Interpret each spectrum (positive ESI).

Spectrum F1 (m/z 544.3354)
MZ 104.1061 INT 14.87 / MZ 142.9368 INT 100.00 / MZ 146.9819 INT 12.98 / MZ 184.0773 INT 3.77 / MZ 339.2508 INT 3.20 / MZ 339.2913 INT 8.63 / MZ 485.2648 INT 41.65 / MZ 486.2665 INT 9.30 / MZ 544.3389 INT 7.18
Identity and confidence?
Best ion formula, uncertain: C26H52NNaO7P+. Some main peaks are unassigned, so the spectrum may be mixed. tR 6.1 min.

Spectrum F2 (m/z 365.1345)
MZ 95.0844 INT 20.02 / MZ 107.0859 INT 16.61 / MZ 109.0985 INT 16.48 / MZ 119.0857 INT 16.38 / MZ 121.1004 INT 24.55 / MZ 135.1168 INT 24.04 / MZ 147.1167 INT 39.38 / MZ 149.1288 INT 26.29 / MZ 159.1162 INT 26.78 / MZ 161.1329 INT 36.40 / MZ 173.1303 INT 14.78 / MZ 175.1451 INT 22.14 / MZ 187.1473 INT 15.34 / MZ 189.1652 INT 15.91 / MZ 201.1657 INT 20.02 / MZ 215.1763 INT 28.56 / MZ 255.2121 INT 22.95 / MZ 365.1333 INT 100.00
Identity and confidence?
By mass alone: 135.1168 C10H15+, 107.0859 C8H11+. tR 6.1 min.

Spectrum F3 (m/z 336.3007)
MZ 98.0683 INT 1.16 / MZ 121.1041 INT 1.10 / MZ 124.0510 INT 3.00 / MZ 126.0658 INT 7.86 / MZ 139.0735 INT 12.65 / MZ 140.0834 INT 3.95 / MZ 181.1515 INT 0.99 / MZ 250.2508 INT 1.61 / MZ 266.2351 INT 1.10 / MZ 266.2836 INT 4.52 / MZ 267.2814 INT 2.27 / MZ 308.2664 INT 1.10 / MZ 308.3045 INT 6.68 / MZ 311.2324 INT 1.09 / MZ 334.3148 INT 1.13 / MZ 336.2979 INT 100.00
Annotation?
Ion C20H38N3O+, likely [M+H]+ of C20H37N3O; structure open. tR 6.2 min.
Fragment ions: 124.0510 C5H6N3O+ | 126.0658 C5H8N3O+ | 250.2508 C17H32N+ (C3H6N2O lost) | 266.2836 C18H36N+ (C2H2N2O lost) | 308.2664 C18H34N3O+ (C2H4 lost) | 308.3045 C19H38N3+ (CO lost) | 336.2979 C20H38N3O+ precursor

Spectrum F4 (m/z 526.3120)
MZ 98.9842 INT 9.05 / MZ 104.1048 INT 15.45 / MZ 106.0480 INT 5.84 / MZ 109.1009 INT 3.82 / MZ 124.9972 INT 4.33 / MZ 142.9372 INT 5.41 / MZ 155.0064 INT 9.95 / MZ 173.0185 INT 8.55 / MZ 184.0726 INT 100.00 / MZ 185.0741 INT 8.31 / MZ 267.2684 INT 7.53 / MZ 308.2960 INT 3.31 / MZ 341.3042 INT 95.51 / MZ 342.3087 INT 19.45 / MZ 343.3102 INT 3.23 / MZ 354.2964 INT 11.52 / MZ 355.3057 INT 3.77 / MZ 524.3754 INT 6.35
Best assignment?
A weak lead: LPS 18:0, C24H48NO9P, [M+H]+. tR 6.5 min.
Fragment ions: 98.9842 H4O4P+ | 104.1048 C5H14NO+ | 106.0480 C3H8NO3+ | 173.0185 C3H10O6P+ | 267.2684 C18H35O+ | 341.3042 C21H41O3+ | 354.2964 C21H40NO3+

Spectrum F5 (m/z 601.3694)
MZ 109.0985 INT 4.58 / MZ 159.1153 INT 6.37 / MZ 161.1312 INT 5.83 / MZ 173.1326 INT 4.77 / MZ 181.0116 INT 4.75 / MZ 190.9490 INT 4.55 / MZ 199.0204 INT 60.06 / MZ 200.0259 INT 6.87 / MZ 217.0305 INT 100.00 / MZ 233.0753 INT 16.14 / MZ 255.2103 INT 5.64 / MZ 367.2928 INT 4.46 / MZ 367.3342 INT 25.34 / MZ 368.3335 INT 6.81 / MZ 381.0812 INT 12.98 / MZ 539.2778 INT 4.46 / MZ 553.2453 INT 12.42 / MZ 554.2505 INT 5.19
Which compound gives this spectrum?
Ion C33H54NaO8+, likely [M+Na]+ of C33H54O8; structure open. Class: Steroids and steroid derivatives. tR 6.6 min.
Fragment ions: 161.1312 C12H17+ | 173.1326 C13H17+ | 217.0305 C6H10NaO7+ | 233.0753 C11H14NaO4+ | 255.2103 C19H27+ | 367.2928 C24H40NaO+

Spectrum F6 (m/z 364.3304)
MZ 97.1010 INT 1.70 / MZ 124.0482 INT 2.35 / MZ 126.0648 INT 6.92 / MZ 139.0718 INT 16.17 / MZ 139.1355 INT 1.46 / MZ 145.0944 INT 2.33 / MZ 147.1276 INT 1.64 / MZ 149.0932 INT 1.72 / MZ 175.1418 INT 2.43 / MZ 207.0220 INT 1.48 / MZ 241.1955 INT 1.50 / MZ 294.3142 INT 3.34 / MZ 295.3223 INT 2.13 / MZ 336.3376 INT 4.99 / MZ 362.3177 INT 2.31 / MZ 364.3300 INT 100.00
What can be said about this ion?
Mass differences fit CO to 336.3376. Candidate ion formulas, none certain: C22H42N3O+ (74% of fragment height). If right, neutral C22H41N3O, [M+H]+. Assuming C22H42N3O+: fragment formulas: 336.3376 C21H42N3+, 294.3142 C20H40N+, 126.0648 C5H8N3O+, 124.0482 C5H6N3O+, 97.1010 C7H13+. tR 6.7 min.

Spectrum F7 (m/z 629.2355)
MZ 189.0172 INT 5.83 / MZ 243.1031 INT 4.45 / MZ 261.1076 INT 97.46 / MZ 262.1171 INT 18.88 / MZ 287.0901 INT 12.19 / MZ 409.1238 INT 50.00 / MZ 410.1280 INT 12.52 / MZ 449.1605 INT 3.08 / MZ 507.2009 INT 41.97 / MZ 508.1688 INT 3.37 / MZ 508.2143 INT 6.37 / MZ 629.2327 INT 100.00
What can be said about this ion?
Candidate ion formulas, none certain: C34H38NaO10+ (92% of fragment height). tR 7.1 min.

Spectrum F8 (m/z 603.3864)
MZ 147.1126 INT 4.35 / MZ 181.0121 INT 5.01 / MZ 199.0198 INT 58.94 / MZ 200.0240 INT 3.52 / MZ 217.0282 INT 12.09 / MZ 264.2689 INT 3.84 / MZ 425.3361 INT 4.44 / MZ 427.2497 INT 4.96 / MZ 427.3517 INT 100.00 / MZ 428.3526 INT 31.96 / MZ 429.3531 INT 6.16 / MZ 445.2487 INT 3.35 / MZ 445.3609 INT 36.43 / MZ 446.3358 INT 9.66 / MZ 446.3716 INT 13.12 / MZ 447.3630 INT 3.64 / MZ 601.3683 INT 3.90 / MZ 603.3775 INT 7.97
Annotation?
Ion C33H56NaO8+, likely [M+Na]+ of C33H56O8; structure open. Class: Steroids and steroid derivatives. tR 7.1 min.
Fragment ions: 181.0121 C8H5O5+ | 199.0198 C6H8NaO6+ | 427.3517 C27H48NaO2+ | 603.3775 C33H56NaO8+ precursor

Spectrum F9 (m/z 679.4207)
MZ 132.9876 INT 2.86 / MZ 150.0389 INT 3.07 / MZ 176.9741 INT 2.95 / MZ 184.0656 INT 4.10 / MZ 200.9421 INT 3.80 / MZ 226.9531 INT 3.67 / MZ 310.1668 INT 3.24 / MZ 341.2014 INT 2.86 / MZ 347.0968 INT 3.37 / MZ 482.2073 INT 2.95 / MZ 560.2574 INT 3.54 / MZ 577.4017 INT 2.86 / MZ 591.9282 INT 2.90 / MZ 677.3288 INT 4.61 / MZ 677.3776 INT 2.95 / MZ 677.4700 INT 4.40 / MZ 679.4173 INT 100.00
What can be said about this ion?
Best ion formula, uncertain: C39H60NaO8+. This scan alone may not settle the call. tR 7.4 min.

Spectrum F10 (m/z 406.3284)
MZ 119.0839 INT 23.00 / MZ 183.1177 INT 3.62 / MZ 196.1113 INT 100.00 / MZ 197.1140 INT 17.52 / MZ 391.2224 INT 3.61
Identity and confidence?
Candidate ion formulas, none certain: C25H44NO3+ (92% of fragment height). If right, neutral C25H43NO3, [M+H]+. Assuming C25H44NO3+: main product ions: 196.1113 C14H14N+, 119.0839 C9H11+. tR 7.7 min.

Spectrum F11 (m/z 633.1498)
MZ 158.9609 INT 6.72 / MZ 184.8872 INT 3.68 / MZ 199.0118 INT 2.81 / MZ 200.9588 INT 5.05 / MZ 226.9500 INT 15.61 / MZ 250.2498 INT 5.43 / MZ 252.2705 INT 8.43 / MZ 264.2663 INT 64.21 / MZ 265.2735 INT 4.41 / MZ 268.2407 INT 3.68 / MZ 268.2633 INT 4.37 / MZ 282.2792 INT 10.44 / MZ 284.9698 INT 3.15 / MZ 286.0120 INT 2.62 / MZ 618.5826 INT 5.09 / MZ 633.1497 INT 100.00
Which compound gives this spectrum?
Reads as siloxane background ion. This scan alone may not settle the call. tR 8.2 min.

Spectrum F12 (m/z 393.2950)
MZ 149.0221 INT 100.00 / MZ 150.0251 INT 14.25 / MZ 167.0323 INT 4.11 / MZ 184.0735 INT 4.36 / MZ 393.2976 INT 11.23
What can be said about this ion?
Ion C22H42NaO4+, likely [M+Na]+ of C22H42O4; structure open. tR 8.2 min.

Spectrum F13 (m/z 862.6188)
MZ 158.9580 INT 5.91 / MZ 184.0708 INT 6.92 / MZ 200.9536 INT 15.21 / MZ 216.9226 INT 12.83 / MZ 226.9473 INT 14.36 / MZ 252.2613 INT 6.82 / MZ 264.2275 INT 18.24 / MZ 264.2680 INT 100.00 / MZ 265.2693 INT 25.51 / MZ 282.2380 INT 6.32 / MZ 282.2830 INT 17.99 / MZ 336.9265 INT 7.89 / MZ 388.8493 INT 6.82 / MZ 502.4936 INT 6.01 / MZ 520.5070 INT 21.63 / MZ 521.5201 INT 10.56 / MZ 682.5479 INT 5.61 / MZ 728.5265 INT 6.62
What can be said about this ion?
Probably Hex2Cer 34:1;O2, C46H87NO13, as [M+H]+. tR 8.4 min.
Fragment ions: 264.2680 C18H34N+ | 282.2380 C17H32NO2+ | 502.4936 C34H64NO+ | 520.5070 C34H66NO2+ | 682.5479 C36H76NO10+ | 728.5265 C40H74NO10+

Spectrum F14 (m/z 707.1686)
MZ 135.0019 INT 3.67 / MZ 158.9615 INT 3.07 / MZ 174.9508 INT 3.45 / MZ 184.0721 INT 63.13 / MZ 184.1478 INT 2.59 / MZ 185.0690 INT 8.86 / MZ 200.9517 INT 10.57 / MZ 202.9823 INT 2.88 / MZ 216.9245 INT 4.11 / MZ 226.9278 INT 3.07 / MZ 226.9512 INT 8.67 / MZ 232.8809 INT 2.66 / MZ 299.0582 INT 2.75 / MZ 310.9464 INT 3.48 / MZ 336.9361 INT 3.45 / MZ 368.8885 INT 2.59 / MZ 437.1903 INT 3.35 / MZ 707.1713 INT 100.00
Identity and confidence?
Reads as siloxane background ion. This scan alone may not settle the call. tR 8.6 min.

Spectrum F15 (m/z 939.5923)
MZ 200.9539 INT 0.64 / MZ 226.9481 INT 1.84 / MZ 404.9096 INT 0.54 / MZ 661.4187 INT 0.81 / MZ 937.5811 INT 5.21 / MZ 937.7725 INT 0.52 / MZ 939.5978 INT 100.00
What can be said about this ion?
Best ion formula, uncertain: C49H89NaO13P+. This scan alone may not settle the call. tR 8.6 min.

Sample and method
Source given for the study: animalia
MS platform: maXis
Preparation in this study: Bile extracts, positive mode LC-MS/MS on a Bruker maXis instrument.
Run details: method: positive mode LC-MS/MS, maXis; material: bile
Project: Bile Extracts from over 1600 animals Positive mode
